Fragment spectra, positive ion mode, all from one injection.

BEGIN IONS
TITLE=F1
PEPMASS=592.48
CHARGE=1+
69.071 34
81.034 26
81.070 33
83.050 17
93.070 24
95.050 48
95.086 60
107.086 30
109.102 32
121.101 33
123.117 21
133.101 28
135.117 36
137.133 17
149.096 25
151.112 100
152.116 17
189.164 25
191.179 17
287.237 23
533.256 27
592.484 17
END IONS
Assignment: Best ion formula, uncertain: C40H63O3+. What was isolated is the M+1 isotope of that ion. It comes off at 10.5 min.

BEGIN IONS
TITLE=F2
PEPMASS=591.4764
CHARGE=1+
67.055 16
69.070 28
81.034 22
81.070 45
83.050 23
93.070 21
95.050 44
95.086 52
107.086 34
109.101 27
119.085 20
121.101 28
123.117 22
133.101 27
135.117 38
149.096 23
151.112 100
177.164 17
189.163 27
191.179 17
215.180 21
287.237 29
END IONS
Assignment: Small ions: 151.112 C10H15O+, 123.117 C9H15+, 119.085 C9H11+, 109.101 C8H13+, 107.086 C8H11+, 95.086 C7H11+, 95.050 C6H7O+, 93.070 C7H9+, 83.050 C5H7O+, 81.070 C6H9+, 81.034 C5H5O+, 69.070 C5H9+, 67.055 C5H7+. No confident formula. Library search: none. It comes off at 10.5 min.

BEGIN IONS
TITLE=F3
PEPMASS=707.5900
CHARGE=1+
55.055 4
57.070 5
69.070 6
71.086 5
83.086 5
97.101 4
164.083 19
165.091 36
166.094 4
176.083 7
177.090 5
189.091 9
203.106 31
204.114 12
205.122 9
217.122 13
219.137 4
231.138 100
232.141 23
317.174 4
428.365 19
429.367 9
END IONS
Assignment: Small ions: 83.086 C6H11+, 71.086 C5H11+, 69.070 C5H9+. No confident formula. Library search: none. It comes off at 10.9 min.

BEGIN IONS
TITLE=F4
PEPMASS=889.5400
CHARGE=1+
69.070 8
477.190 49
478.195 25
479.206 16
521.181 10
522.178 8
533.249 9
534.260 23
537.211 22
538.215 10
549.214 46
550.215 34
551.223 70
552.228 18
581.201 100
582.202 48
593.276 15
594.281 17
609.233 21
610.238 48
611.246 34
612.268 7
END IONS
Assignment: Small ions: 69.070 C5H9+. No confident formula. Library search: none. It comes off at 10.4 min.

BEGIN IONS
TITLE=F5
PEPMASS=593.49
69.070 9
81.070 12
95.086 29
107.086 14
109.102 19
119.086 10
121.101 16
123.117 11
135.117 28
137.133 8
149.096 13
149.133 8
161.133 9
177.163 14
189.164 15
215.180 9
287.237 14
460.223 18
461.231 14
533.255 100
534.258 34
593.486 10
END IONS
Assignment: Small ions: 161.133 C12H17+, 149.133 C11H17+, 149.096 C10H13O+, 137.133 C10H17+, 123.117 C9H15+, 119.086 C9H11+, 109.102 C8H13+, 107.086 C8H11+, 95.086 C7H11+, 81.070 C6H9+, 69.070 C5H9+. No confident formula. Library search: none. It comes off at 10.7 min.

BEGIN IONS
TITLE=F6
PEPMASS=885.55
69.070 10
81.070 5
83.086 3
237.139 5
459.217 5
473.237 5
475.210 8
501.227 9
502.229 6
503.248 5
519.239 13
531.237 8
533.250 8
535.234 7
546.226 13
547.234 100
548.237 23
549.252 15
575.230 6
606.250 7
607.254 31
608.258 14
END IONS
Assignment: Small ions: 81.070 C6H9+, 69.070 C5H9+. No confident formula. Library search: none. It comes off at 10.7 min.

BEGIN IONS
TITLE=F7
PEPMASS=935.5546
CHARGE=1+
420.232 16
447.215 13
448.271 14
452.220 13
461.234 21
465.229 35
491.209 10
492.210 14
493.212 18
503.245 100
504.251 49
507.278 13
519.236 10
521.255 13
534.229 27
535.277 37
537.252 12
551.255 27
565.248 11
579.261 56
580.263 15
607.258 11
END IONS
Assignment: No confident formula. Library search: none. It comes off at 10.5 min.

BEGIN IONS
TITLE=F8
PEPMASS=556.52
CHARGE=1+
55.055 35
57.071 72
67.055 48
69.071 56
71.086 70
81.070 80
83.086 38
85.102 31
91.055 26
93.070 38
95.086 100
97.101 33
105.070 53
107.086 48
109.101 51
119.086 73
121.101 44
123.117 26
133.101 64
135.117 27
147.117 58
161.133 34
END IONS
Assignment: Small ions: 161.133 C12H17+, 123.117 C9H15+, 119.086 C9H11+, 109.101 C8H13+, 107.086 C8H11+, 105.070 C8H9+, 97.101 C7H13+, 95.086 C7H11+, 93.070 C7H9+, 91.055 C7H7+, 85.102 C6H13+, 83.086 C6H11+, 81.070 C6H9+, 71.086 C5H11+, 69.071 C5H9+, 67.055 C5H7+. Commonly read as 91.055 (benzyl or tropylium), though other structures fit. No confident formula. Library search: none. It comes off at 10.6 min.

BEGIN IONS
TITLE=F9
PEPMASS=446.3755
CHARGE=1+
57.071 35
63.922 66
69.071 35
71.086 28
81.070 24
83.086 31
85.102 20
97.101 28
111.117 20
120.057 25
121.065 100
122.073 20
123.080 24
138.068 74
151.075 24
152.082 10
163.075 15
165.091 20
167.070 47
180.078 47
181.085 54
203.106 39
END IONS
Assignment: Small ions: 152.082 C7H10N3O+, 123.080 C8H11O+, 121.065 C8H9O+, 111.117 C8H15+, 97.101 C7H13+, 85.102 C6H13+, 83.086 C6H11+, 81.070 C6H9+, 71.086 C5H11+. No confident formula. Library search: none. It comes off at 10.5 min.

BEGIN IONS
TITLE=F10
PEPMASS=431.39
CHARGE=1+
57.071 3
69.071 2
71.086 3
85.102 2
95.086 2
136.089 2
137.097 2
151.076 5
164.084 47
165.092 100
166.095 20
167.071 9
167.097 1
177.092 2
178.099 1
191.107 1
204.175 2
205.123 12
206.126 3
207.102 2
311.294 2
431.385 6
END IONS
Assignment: Small ions: 167.071 C9H11O3+, 165.092 C10H13O2+, 151.076 C9H11O2+. No confident formula. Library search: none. It comes off at 10.6 min.

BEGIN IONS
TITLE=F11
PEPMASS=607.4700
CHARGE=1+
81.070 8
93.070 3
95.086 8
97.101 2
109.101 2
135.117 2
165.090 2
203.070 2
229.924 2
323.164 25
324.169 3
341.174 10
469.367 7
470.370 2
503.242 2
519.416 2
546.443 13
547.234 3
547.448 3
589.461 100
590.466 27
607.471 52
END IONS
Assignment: Small ions: 95.086 C7H11+, 81.070 C6H9+. No confident formula. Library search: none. It comes off at 10.4 min.

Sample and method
Source: Euphorbiaceae
Mass spectrometer: Q-Exactive Plus
Preparation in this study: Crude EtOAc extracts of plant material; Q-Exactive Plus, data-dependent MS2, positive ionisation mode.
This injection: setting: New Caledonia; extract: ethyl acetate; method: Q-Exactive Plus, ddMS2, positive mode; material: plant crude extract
Project: New Caledonian Euphorbiaceae part1
Tags: euphorbiaceae, new-caledonia
